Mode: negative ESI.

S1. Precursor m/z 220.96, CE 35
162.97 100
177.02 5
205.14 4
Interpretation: [M-H]- of C8H6Cl2O3; a weak lead is 2,4-Dichlorophenoxyacetic acid, O=C(O)COc1ccc(Cl)cc1Cl or something close to it. The selected precursor is its M+2 isotope peak. Elutes at 34.2 min.

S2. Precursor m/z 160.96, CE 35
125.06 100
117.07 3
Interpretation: Best ion formula, uncertain: C6H3Cl2O-. Possibly formed in the source. Elutes at 34.2 min.

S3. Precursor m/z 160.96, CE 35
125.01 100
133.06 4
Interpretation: Best ion formula, uncertain: C6H3Cl2O-. Possibly formed in the source. Elutes at 34.2 min.

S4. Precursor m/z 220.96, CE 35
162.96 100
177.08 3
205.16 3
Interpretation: Composition C8H5Cl2O3-; not identified further. The selected precursor is its M+2 isotope peak. Elutes at 34.3 min.

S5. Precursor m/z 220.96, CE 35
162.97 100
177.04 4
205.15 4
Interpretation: Composition C8H5Cl2O3-; not identified further. The selected precursor is its M+2 isotope peak. Elutes at 34.3 min.

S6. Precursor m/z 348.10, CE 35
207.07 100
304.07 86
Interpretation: [M-H]- of C16H19N3O4S; a weak lead is Ampicillin, CC1(C)SC2C(NC(=O)C(N)c3ccccc3)C(=O)N2C1C(=O)O or something close to it. A better scan would help confirm this. Elutes at 34.3 min.
Ranked candidates for C16H19N3O4S [M-H]-: Ampicillin, CC1(C)SC2C(NC(=O)C(N)c3ccccc3)C(=O)N2C1C(=O)O, p=56% | CC1(C)SC2CN(NC(=O)Cc3ccccc3)C(=O)N2C1C(=O)O, p=6% | Penicillin T, CC1(C)SC2C(NC(=O)Cc3ccc(N)cc3)C(=O)N2C1C(=O)O, p=6% | cephradine, CC1=C(C(=O)O)N2C(=O)C(NC(=O)C(N)C3=CCC=CC3)C2SC1, p=4% | not listed, p=28%

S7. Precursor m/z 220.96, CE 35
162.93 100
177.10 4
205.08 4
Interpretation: Composition C8H5Cl2O3-; not identified further. The selected precursor is its M+2 isotope peak. Elutes at 34.3 min.

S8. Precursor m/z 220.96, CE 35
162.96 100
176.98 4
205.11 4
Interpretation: Composition C8H5Cl2O3-; not identified further. The selected precursor is its M+2 isotope peak. Elutes at 34.3 min.

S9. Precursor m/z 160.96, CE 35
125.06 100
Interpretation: Best ion formula, uncertain: C6H3Cl2O-. Possibly formed in the source. Elutes at 34.3 min.

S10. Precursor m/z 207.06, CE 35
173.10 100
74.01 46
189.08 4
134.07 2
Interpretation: Best ion formula, uncertain: C10H11N2OS-. Possibly formed in the source. Elutes at 34.4 min.

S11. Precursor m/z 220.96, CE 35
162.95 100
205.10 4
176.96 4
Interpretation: Composition C8H5Cl2O3-; not identified further. The selected precursor is its M+2 isotope peak. Elutes at 34.4 min.

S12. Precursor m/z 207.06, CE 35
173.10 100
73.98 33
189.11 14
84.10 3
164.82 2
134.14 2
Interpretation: Best ion formula, uncertain: C10H11N2OS-. Possibly formed in the source. Elutes at 34.4 min.

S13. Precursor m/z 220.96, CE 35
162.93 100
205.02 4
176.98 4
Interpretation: Composition C8H5Cl2O3-; not identified further. The selected precursor is its M+2 isotope peak. Elutes at 34.4 min.

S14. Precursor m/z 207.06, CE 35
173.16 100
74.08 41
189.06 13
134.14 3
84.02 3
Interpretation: Best ion formula, uncertain: C10H11N2OS-. Possibly formed in the source. Elutes at 34.4 min.

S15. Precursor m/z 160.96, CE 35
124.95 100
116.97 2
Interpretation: Composition C6H3Cl2O-; not identified further. Possibly formed in the source. Elutes at 34.4 min.

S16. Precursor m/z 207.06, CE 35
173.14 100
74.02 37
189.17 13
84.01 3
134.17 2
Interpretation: Best ion formula, uncertain: C10H11N2OS-. Possibly formed in the source. Elutes at 34.4 min.

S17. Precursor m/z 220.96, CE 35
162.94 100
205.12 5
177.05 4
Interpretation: Best ion formula, uncertain: C8H5Cl2O3-. The selected precursor is its M+2 isotope peak. Elutes at 34.5 min.

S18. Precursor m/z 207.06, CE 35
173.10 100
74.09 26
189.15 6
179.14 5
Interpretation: Best ion formula, uncertain: C10H11N2OS-. Possibly formed in the source. Elutes at 34.5 min.

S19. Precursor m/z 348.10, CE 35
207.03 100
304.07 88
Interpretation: [M-H]- of C16H19N3O4S; a weak lead is Ampicillin, CC1(C)SC2C(NC(=O)C(N)c3ccccc3)C(=O)N2C1C(=O)O or something close to it. A better scan would help confirm this. Elutes at 34.5 min.
Ranked candidates for C16H19N3O4S [M-H]-: Ampicillin, CC1(C)SC2C(NC(=O)C(N)c3ccccc3)C(=O)N2C1C(=O)O, p=56% | CC1(C)SC2CN(NC(=O)Cc3ccccc3)C(=O)N2C1C(=O)O, p=6% | Penicillin T, CC1(C)SC2C(NC(=O)Cc3ccc(N)cc3)C(=O)N2C1C(=O)O, p=6% | cephradine, CC1=C(C(=O)O)N2C(=O)C(NC(=O)C(N)C3=CCC=CC3)C2SC1, p=4% | not listed, p=28%

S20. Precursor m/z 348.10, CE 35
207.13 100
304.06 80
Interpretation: Best ion formula, uncertain: C16H18N3O4S-. A better scan would help confirm this. Elutes at 34.5 min.

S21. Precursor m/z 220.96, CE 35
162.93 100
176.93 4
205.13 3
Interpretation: Tentatively 2,4-Dichlorophenoxyacetic acid, O=C(O)COc1ccc(Cl)cc1Cl (C8H6Cl2O3, [M-H]-). Class: Benzene and substituted derivatives. The selected precursor is its M+2 isotope peak. Elutes at 34.5 min.

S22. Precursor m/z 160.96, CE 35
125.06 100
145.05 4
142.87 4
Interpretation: Best ion formula, uncertain: C6H3Cl2O-. Possibly formed in the source. Elutes at 34.5 min.

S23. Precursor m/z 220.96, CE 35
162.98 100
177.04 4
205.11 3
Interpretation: Best ion formula, uncertain: C8H5Cl2O3-. The selected precursor is its M+2 isotope peak. Elutes at 34.6 min.

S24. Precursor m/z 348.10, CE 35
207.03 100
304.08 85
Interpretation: [M-H]- of C16H19N3O4S; a weak lead is Ampicillin, CC1(C)SC2C(NC(=O)C(N)c3ccccc3)C(=O)N2C1C(=O)O or something close to it. A better scan would help confirm this. Elutes at 34.6 min.
Ranked candidates for C16H19N3O4S [M-H]-: Ampicillin, CC1(C)SC2C(NC(=O)C(N)c3ccccc3)C(=O)N2C1C(=O)O, p=68% | Penicillin T, CC1(C)SC2C(NC(=O)Cc3ccc(N)cc3)C(=O)N2C1C(=O)O, p=3% | not listed, p=29%

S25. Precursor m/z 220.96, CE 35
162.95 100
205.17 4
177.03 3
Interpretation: Composition C8H5Cl2O3-; not identified further. The selected precursor is its M+2 isotope peak. Elutes at 34.6 min.

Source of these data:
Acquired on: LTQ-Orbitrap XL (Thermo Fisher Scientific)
Sample: a blank or control run
Dataset: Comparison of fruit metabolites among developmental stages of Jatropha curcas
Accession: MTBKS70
